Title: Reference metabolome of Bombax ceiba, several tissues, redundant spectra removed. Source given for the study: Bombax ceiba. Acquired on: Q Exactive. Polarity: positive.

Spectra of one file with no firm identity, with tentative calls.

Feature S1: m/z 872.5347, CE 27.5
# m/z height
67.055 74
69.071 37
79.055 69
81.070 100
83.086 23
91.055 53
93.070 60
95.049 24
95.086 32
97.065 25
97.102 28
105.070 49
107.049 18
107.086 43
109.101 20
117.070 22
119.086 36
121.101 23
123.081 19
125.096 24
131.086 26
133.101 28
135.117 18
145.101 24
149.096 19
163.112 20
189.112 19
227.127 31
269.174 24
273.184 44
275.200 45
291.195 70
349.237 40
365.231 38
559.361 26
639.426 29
Fragments with one fitting formula: 163.112 C11H15O+, 149.096 C10H13O+, 145.101 C11H13+, 135.117 C10H15+, 133.101 C10H13+, 131.086 C10H11+, 125.096 C8H13O+, 123.081 C8H11O+, 121.101 C9H13+, 119.086 C9H11+, 117.070 C9H9+, 109.101 C8H13+, 107.086 C8H11+, 107.049 C7H7O+, 105.070 C8H9+, 97.102 C7H13+, 97.065 C6H9O+, 95.086 C7H11+, 95.049 C6H7O+, 93.070 C7H9+, 91.055 C7H7+, 83.086 C6H11+, 81.070 C6H9+, 79.055 C6H7+. Possible markers: 91.055 (benzyl or tropylium). No confident formula. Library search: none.

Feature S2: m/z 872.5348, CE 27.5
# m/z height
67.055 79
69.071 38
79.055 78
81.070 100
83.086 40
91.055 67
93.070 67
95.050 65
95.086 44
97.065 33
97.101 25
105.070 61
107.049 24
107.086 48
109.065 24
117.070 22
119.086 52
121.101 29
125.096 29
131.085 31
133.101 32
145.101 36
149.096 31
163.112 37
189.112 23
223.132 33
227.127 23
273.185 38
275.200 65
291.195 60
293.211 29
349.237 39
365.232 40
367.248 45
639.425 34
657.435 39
Fragments with one fitting formula: 163.112 C11H15O+, 149.096 C10H13O+, 145.101 C11H13+, 133.101 C10H13+, 131.085 C10H11+, 125.096 C8H13O+, 121.101 C9H13+, 119.086 C9H11+, 117.070 C9H9+, 109.065 C7H9O+, 107.086 C8H11+, 107.049 C7H7O+, 105.070 C8H9+, 97.101 C7H13+, 97.065 C6H9O+, 95.086 C7H11+, 95.050 C6H7O+, 93.070 C7H9+, 91.055 C7H7+, 83.086 C6H11+, 81.070 C6H9+, 79.055 C6H7+. Possible markers: 91.055 (benzyl or tropylium). No confident formula. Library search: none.

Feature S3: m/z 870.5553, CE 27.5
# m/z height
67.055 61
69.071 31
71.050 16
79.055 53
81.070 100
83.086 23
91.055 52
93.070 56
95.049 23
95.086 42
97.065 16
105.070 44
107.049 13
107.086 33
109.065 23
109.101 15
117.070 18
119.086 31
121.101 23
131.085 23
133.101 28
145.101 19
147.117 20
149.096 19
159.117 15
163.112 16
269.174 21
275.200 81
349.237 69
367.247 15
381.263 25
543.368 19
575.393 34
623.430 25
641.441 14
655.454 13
Fragments with one fitting formula: 163.112 C11H15O+, 159.117 C12H15+, 149.096 C10H13O+, 147.117 C11H15+, 145.101 C11H13+, 133.101 C10H13+, 131.085 C10H11+, 121.101 C9H13+, 119.086 C9H11+, 117.070 C9H9+, 109.101 C8H13+, 109.065 C7H9O+, 107.086 C8H11+, 107.049 C7H7O+, 105.070 C8H9+, 97.065 C6H9O+, 95.086 C7H11+, 95.049 C6H7O+, 93.070 C7H9+, 91.055 C7H7+, 83.086 C6H11+, 81.070 C6H9+, 79.055 C6H7+, 71.050 C4H7O+. Possible markers: 91.055 (benzyl or tropylium). No confident formula. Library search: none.

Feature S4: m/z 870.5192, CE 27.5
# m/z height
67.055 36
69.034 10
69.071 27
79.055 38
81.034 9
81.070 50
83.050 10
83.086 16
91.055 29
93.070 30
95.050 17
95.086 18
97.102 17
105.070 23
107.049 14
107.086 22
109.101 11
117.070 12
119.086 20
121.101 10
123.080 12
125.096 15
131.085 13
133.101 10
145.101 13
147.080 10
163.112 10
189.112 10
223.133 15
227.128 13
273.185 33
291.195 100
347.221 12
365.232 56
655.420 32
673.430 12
Fragments with one fitting formula: 163.112 C11H15O+, 147.080 C10H11O+, 145.101 C11H13+, 133.101 C10H13+, 131.085 C10H11+, 125.096 C8H13O+, 123.080 C8H11O+, 121.101 C9H13+, 119.086 C9H11+, 117.070 C9H9+, 109.101 C8H13+, 107.086 C8H11+, 107.049 C7H7O+, 105.070 C8H9+, 97.102 C7H13+, 95.086 C7H11+, 95.050 C6H7O+, 93.070 C7H9+, 91.055 C7H7+, 83.086 C6H11+, 83.050 C5H7O+, 81.070 C6H9+, 81.034 C5H5O+, 79.055 C6H7+. Possible markers: 91.055 (benzyl or tropylium). No confident formula. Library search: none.

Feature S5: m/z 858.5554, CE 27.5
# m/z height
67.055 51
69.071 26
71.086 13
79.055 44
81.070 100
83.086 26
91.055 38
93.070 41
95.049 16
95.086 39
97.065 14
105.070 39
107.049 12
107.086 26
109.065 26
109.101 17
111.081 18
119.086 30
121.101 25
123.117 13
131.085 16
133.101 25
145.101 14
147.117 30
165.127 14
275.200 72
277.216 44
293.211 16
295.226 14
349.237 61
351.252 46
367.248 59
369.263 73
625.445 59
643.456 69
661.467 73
Fragments with one fitting formula: 165.127 C11H17O+, 147.117 C11H15+, 145.101 C11H13+, 133.101 C10H13+, 131.085 C10H11+, 123.117 C9H15+, 121.101 C9H13+, 119.086 C9H11+, 111.081 C7H11O+, 109.101 C8H13+, 109.065 C7H9O+, 107.086 C8H11+, 107.049 C7H7O+, 105.070 C8H9+, 97.065 C6H9O+, 95.086 C7H11+, 95.049 C6H7O+, 93.070 C7H9+, 91.055 C7H7+, 83.086 C6H11+, 81.070 C6H9+, 79.055 C6H7+. Possible markers: 91.055 (benzyl or tropylium). No confident formula. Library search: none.

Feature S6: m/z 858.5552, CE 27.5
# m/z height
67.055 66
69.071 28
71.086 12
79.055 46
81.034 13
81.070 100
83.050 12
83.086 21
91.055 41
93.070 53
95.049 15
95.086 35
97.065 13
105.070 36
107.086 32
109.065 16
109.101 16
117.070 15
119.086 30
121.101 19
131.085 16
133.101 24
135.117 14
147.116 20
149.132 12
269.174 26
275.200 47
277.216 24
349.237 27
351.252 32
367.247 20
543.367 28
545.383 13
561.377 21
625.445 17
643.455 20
Best ion formula, uncertain: C45H80NO14+.
Peaks: m/z 67.055 C5H7+; m/z 69.071 C5H9+; m/z 71.086 C5H11+; m/z 79.055 C6H7+; m/z 81.034 C5H5O+; m/z 81.070 C6H9+; m/z 83.050 C5H7O+; m/z 83.086 C6H11+; m/z 91.055 C7H7+; m/z 93.070 C7H9+; m/z 95.049 C6H7O+; m/z 95.086 C7H11+; m/z 97.065 C6H9O+; m/z 105.070 C8H9+; m/z 107.086 C8H11+; m/z 109.065 C7H9O+; m/z 109.101 C8H13+; m/z 117.070 C9H9+; m/z 119.086 C9H11+; m/z 121.101 C9H13+; m/z 131.085 C10H11+; m/z 133.101 C10H13+; m/z 135.117 C10H15+; m/z 147.116 C11H15+; m/z 149.132 C11H17+; m/z 269.174 C15H25O4+; m/z 275.200 C18H27O2+; m/z 349.237 C21H33O4+; m/z 351.252 C21H35O4+; m/z 367.247 C21H35O5+; m/z 545.383 C33H53O6+

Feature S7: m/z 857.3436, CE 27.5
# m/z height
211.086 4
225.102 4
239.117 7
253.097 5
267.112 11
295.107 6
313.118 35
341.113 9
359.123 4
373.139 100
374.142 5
Best ion formula, uncertain: C41H53N4O16+.

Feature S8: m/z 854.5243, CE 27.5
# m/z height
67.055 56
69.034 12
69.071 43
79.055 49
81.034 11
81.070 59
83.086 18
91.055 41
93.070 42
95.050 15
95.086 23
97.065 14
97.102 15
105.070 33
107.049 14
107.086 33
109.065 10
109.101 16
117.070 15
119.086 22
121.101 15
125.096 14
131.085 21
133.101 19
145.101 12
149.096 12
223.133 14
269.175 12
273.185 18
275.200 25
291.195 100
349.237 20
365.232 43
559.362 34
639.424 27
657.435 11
Fragments with one fitting formula: 149.096 C10H13O+, 133.101 C10H13+, 131.085 C10H11+, 125.096 C8H13O+, 121.101 C9H13+, 119.086 C9H11+, 117.070 C9H9+, 109.101 C8H13+, 109.065 C7H9O+, 107.086 C8H11+, 107.049 C7H7O+, 105.070 C8H9+, 97.102 C7H13+, 97.065 C6H9O+, 95.086 C7H11+, 95.050 C6H7O+, 93.070 C7H9+, 91.055 C7H7+, 83.086 C6H11+, 81.070 C6H9+, 81.034 C5H5O+, 79.055 C6H7+. Possible markers: 91.055 (benzyl or tropylium). No confident formula. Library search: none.

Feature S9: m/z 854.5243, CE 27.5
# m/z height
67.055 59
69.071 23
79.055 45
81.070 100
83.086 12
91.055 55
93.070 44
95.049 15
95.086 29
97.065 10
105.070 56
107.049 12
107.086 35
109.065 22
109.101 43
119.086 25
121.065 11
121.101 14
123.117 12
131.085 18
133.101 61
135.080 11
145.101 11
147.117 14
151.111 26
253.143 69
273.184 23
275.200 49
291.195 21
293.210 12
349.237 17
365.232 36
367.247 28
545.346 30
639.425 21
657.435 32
Fragments with one fitting formula: 151.111 C10H15O+, 147.117 C11H15+, 145.101 C11H13+, 135.080 C9H11O+, 133.101 C10H13+, 131.085 C10H11+, 123.117 C9H15+, 121.101 C9H13+, 121.065 C8H9O+, 119.086 C9H11+, 109.101 C8H13+, 109.065 C7H9O+, 107.086 C8H11+, 107.049 C7H7O+, 105.070 C8H9+, 97.065 C6H9O+, 95.086 C7H11+, 95.049 C6H7O+, 93.070 C7H9+, 91.055 C7H7+, 83.086 C6H11+, 81.070 C6H9+, 79.055 C6H7+. Possible markers: 91.055 (benzyl or tropylium). No confident formula. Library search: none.

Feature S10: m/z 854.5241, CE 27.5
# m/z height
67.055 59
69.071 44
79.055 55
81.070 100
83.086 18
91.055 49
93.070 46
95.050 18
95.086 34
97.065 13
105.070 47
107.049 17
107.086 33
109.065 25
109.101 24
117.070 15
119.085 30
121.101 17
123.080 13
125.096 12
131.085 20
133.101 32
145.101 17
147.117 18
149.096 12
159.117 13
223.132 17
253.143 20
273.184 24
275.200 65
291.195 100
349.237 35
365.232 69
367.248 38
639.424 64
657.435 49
Fragments with one fitting formula: 159.117 C12H15+, 149.096 C10H13O+, 147.117 C11H15+, 145.101 C11H13+, 133.101 C10H13+, 131.085 C10H11+, 125.096 C8H13O+, 123.080 C8H11O+, 121.101 C9H13+, 119.085 C9H11+, 117.070 C9H9+, 109.101 C8H13+, 109.065 C7H9O+, 107.086 C8H11+, 107.049 C7H7O+, 105.070 C8H9+, 97.065 C6H9O+, 95.086 C7H11+, 95.050 C6H7O+, 93.070 C7H9+, 91.055 C7H7+, 83.086 C6H11+, 81.070 C6H9+, 79.055 C6H7+. Possible markers: 91.055 (benzyl or tropylium). No confident formula. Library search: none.

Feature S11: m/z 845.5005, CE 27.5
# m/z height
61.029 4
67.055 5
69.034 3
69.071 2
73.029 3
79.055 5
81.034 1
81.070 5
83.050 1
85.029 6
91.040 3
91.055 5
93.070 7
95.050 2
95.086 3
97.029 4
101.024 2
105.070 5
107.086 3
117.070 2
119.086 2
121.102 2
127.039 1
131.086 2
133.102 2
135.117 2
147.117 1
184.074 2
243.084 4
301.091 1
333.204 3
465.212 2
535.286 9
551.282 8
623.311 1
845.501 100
Fragments with one fitting formula: 147.117 C11H15+, 135.117 C10H15+, 133.102 C10H13+, 131.086 C10H11+, 127.039 C6H7O3+, 121.102 C9H13+, 119.086 C9H11+, 117.070 C9H9+, 107.086 C8H11+, 105.070 C8H9+, 101.024 C4H5O3+, 97.029 C5H5O2+, 95.086 C7H11+, 95.050 C6H7O+, 93.070 C7H9+, 91.055 C7H7+, 91.040 C3H7O3+, 85.029 C4H5O2+, 83.050 C5H7O+, 81.070 C6H9+, 79.055 C6H7+, 69.034 C4H5O+. Possible markers: 91.055 (benzyl or tropylium). No confident formula. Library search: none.

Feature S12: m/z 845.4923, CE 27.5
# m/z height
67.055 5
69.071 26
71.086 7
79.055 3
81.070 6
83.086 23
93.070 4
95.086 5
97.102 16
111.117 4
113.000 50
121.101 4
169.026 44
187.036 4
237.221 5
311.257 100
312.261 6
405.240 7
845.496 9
Fragments with one fitting formula: 97.102 C7H13+, 95.086 C7H11+, 83.086 C6H11+, 81.070 C6H9+. No confident formula. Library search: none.

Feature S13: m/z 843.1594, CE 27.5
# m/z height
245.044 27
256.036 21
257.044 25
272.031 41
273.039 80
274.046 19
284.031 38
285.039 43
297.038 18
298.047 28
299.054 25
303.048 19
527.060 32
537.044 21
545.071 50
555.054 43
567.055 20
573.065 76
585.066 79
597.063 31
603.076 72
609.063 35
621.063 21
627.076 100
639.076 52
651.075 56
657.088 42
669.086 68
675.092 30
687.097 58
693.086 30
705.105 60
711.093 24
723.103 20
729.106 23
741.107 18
Ion C38H35O22+, likely [M+H]+ of C38H34O22; structure open.

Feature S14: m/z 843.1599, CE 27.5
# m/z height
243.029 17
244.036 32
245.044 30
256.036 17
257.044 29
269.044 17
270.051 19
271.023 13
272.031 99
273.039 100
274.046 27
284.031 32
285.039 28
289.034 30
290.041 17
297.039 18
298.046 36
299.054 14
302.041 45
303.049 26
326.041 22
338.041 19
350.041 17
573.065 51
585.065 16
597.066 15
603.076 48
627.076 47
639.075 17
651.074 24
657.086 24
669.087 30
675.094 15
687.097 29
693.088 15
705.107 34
Ion C38H35O22+, likely [M+H]+ of C38H34O22; structure open.

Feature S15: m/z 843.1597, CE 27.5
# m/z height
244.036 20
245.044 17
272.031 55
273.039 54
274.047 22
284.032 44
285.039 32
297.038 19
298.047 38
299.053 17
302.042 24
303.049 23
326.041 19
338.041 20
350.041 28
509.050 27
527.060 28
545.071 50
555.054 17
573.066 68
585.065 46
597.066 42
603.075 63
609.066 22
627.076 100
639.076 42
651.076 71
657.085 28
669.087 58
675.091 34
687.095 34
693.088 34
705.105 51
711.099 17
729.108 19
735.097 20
Ion C38H35O22+, likely [M+H]+ of C38H34O22; structure open.
